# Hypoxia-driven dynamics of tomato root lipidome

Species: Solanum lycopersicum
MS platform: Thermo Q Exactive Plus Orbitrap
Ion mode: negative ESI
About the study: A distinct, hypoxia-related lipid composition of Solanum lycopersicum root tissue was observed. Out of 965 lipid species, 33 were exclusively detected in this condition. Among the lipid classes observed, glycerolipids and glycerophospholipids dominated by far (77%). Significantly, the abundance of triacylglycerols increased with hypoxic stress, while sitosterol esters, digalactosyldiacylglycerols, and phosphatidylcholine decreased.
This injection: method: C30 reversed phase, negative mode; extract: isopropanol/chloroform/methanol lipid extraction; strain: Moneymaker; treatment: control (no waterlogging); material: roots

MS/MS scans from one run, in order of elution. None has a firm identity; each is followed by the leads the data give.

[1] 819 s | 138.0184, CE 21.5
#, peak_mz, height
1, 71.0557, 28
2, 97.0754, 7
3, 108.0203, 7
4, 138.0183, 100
Reads as inorganic or metal-containing ion. A better scan would help confirm this.

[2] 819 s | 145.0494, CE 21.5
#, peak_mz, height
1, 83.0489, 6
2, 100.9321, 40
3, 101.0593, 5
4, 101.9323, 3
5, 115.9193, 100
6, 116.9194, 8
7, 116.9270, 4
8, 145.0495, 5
Reads as inorganic or metal-containing ion. The spectrum may be mixed.

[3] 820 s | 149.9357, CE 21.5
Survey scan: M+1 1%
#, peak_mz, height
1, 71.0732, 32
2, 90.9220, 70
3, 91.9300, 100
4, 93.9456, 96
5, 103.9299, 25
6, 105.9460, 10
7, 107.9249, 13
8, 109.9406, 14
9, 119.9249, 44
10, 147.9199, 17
Reads as inorganic or metal-containing ion.

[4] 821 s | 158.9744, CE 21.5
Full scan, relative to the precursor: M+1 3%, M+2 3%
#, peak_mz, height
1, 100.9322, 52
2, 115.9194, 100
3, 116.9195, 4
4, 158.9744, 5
Reads as inorganic or metal-containing ion.

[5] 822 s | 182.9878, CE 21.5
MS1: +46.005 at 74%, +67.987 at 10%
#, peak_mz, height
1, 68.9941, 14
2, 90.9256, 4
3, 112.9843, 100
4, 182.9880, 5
Reads as inorganic or metal-containing ion. A better scan would help confirm this.

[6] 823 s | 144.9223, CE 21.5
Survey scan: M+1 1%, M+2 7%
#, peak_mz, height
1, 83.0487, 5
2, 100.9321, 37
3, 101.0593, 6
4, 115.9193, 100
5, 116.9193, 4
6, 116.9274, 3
Reads as inorganic or metal-containing ion.

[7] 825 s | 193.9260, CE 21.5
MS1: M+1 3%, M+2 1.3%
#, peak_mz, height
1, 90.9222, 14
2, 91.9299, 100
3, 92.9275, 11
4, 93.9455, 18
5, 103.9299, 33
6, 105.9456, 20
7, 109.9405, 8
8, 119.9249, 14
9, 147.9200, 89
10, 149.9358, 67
Reads as inorganic or metal-containing ion.

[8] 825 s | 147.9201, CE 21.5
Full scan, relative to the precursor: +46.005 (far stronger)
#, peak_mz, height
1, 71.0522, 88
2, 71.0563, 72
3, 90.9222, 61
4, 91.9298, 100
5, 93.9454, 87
Reads as inorganic or metal-containing ion. A better scan would help confirm this.
